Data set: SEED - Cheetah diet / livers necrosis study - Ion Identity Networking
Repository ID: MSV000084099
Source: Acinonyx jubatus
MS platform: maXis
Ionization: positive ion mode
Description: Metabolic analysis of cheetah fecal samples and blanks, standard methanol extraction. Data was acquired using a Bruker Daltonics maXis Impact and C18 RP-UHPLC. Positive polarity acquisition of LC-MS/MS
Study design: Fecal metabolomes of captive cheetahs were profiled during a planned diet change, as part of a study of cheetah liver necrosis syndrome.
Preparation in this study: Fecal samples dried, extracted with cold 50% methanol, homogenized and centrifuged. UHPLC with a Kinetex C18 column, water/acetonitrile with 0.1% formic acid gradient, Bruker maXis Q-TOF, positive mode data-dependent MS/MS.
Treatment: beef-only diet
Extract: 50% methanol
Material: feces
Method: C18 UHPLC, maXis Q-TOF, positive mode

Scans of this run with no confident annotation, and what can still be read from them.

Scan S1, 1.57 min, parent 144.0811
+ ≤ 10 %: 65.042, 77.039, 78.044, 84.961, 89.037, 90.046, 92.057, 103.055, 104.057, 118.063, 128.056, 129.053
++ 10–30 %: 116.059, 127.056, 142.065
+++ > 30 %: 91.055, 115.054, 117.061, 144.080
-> Composition C10H10N+; not identified further. Likely class: Indoles and derivatives. This scan alone may not settle the call. Estimated probability 0.98.
Fragment ions: m/z 91.055 C7H7+; m/z 103.055 C8H7+; m/z 115.054 C9H7+; m/z 144.080 C10H10N+ precursor

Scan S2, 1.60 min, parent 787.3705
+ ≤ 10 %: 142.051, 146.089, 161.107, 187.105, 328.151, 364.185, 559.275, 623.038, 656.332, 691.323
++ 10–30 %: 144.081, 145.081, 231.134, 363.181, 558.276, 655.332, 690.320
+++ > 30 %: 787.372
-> Low-mass fragments fit 161.107 C10H13N2+, 144.081 C10H10N+.

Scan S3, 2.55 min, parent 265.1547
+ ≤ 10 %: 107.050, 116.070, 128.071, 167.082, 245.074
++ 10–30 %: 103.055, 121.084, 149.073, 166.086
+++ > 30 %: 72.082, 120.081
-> C14H21N2O3+; most likely C14H20N2O3 as [M+H]+. No structure assigned. Likely class: Carboxylic acids and derivatives. Estimated probability 0.98.
Ranked candidates for C14H20N2O3 [M+H]+: 10% Valylphenylalanine, CC(C)C(N)C(=O)NC(Cc1ccccc1)C(=O)O; 90% not listed
Fragment ions: m/z 72.082 C4H10N+; m/z 103.055 C8H7+; m/z 107.050 C7H7O+; m/z 120.081 C8H10N+; m/z 128.071 C6H10NO2+; m/z 166.086 C9H12NO2+; m/z 167.082 C8H11N2O2+

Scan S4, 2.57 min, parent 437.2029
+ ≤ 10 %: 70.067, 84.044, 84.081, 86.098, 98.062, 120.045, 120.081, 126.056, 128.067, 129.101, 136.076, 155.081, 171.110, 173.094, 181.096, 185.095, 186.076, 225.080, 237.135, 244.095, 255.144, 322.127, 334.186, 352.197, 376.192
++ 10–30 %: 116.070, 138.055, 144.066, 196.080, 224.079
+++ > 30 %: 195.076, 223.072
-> Tentative composition C20H29N4O7+. Estimated probability 0.58.
Fragment ions: m/z 84.044 C4H6NO+; m/z 84.081 C5H10N+; m/z 116.070 C5H10NO2+; m/z 120.045 C7H6NO+; m/z 120.081 C8H10N+; m/z 126.056 C6H8NO2+; m/z 136.076 C8H10NO+; m/z 138.055 C7H8NO2+; m/z 144.066 C6H10NO3+; m/z 155.081 C7H11N2O2+; m/z 186.076 C8H12NO4+; m/z 195.076 C9H11N2O3+; m/z 223.072 C10H11N2O4+; m/z 237.135 C11H17N4O2+; m/z 255.144 C10H23O7+

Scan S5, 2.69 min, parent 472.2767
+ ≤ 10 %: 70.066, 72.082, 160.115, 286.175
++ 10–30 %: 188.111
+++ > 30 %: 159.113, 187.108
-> Tentative composition C21H38N5O7+. Estimated probability 0.53.
Fragment ions: m/z 70.066 C4H8N+; m/z 159.113 C7H15N2O2+; m/z 187.108 C8H15N2O3+; m/z 286.175 C13H24N3O4+

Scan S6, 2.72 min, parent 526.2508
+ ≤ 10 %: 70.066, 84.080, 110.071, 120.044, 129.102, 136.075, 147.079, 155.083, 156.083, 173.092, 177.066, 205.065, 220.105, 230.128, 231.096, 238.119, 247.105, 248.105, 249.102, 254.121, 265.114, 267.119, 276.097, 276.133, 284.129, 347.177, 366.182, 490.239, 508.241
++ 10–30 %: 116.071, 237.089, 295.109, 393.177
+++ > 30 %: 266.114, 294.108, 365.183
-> Low-mass fragments fit 173.092 C7H13N2O3+, 116.071 C5H10NO2+. Formula candidates: C23H36N5O9+ (score 0.19, explains 91%).

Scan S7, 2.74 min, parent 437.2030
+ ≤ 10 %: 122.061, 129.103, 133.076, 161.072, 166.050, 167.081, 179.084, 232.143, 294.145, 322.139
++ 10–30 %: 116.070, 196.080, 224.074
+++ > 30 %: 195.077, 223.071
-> Tentative composition C20H29N4O7+. Estimated probability 0.58.
Fragment ions: m/z 116.070 C5H10NO2+; m/z 195.077 C9H11N2O3+; m/z 223.071 C10H11N2O4+; m/z 294.145 C14H20N3O4+

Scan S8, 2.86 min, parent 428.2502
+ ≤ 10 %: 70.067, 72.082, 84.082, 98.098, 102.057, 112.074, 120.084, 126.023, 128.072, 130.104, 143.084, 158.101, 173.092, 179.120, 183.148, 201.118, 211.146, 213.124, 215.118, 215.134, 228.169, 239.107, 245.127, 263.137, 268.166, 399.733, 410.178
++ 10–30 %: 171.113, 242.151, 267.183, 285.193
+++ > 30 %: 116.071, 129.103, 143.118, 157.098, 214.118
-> Tentatively CC(C)C(NC(=O)CN)C(=O)NCC(=O)NC(C(=O)N1CCCC1C(=O)O)C(C)C or a related isomer (C19H33N5O6, [M+H]+). Likely class: Polypeptides. Estimated probability 0.57.
Ranked candidates for C19H33N5O6 [M+H]+: 57% CC(C)C(NC(=O)CN)C(=O)NCC(=O)NC(C(=O)N1CCCC1C(=O)O)C(C)C; 43% not listed
Fragment ions: m/z 84.082 C5H10N+; m/z 116.071 C5H10NO2+; m/z 129.103 C6H13N2O+; m/z 143.118 C7H15N2O+; m/z 157.098 C7H13N2O2+; m/z 171.113 C8H15N2O2+; m/z 173.092 C7H13N2O3+; m/z 213.124 C10H17N2O3+; m/z 214.118 C9H16N3O3+; m/z 215.118 C13H15N2O+; m/z 239.107 C16H15O2+; m/z 242.151 C11H20N3O3+; m/z 267.183 C13H23N4O2+; m/z 268.166 C13H22N3O3+; m/z 285.193 C13H25N4O3+

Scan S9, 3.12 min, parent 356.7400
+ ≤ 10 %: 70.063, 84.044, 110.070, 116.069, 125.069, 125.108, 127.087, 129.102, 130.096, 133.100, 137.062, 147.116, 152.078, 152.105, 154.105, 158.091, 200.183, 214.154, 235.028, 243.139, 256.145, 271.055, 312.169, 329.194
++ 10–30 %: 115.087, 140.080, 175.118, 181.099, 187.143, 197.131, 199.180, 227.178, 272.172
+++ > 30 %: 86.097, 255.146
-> Low-mass fragments fit 127.087 C6H11N2O+, 125.108 C7H13N2+, 115.087 C5H11N2O+.

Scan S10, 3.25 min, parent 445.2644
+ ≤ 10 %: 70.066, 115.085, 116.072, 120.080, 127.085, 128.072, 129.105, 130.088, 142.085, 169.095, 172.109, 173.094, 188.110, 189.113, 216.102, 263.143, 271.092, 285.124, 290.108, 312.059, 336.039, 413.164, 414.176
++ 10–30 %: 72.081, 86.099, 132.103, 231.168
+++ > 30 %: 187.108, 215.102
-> Low-mass fragments fit 120.080 C8H10N+, 72.081 C4H10N+, 70.066 C4H8N+.

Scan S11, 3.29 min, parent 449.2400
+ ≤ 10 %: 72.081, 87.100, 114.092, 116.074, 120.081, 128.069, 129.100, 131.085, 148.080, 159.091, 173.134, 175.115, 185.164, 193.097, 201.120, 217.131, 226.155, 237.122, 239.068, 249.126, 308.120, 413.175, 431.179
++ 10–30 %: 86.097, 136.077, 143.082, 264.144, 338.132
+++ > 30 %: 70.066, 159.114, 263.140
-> C22H33N4O6+; most likely C22H32N4O6 as [M+H]+. No structure assigned. Estimated probability 0.90.
Ranked candidates for C22H32N4O6 [M+H]+: 22% CC(C)C(NC(=O)C(N)CO)C(=O)N1CCCC1C(=O)NC(Cc1ccccc1)C(=O)O (in silico); 78% not listed
Fragment ions: m/z 70.066 C4H8N+; m/z 72.081 C4H10N+; m/z 86.097 C5H12N+; m/z 114.092 C6H12NO+; m/z 120.081 C8H10N+; m/z 131.085 C10H11+; m/z 136.077 C8H10NO+; m/z 143.082 C6H11N2O2+; m/z 159.091 C10H11N2+; m/z 159.114 C7H15N2O2+; m/z 173.134 C13H17+; m/z 185.164 C10H21N2O+; m/z 193.097 C10H13N2O2+; m/z 226.155 C11H20N3O2+; m/z 239.068 C10H11N2O5+; m/z 263.140 C14H19N2O3+

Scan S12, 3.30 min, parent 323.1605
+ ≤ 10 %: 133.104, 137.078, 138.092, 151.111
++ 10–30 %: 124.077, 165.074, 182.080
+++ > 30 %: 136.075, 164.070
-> Tentative composition C16H23N2O5+. Estimated probability 0.51.
Fragment ions: m/z 124.077 C7H10NO+; m/z 136.075 C8H10NO+; m/z 138.092 C8H12NO+; m/z 164.070 C9H10NO2+

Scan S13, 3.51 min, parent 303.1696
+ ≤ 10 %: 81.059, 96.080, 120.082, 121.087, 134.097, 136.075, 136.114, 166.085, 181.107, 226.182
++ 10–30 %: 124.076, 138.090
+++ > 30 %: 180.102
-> Tentative composition C17H23N2O3+. Possibly formed in the source. Estimated probability 0.81.
Fragment ions: m/z 96.080 C6H10N+; m/z 120.082 C8H10N+; m/z 124.076 C7H10NO+; m/z 134.097 C9H12N+; m/z 180.102 C10H14NO2+

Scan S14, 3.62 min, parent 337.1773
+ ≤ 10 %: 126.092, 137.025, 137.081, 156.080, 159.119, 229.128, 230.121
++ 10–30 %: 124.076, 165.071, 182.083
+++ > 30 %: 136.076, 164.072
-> Tentative composition C17H25N2O5+. Estimated probability 0.54.
Fragment ions: m/z 124.076 C7H10NO+; m/z 126.092 C7H12NO+; m/z 136.076 C8H10NO+; m/z 164.072 C9H10NO2+

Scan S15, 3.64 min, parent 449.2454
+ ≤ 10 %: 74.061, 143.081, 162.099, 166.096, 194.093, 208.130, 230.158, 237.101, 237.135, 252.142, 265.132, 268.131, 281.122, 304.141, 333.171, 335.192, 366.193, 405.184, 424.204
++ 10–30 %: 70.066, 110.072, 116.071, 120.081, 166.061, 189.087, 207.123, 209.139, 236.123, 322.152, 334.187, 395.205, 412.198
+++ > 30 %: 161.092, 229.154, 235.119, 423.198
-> Likely magnesium adduct ion: MgC17H37N4O8+. Estimated probability 0.81.

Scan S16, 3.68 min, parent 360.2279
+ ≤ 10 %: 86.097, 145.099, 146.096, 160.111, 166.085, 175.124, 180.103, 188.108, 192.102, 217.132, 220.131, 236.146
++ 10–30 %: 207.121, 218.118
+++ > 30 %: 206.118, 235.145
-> Tentative composition C20H30N3O3+. This scan alone may not settle the call. Estimated probability 0.68.
Fragment ions: m/z 86.097 C5H12N+; m/z 175.124 C11H15N2+; m/z 180.103 C10H14NO2+; m/z 192.102 C11H14NO2+; m/z 206.118 C12H16NO2+; m/z 218.118 C13H16NO2+; m/z 235.145 C13H19N2O2+
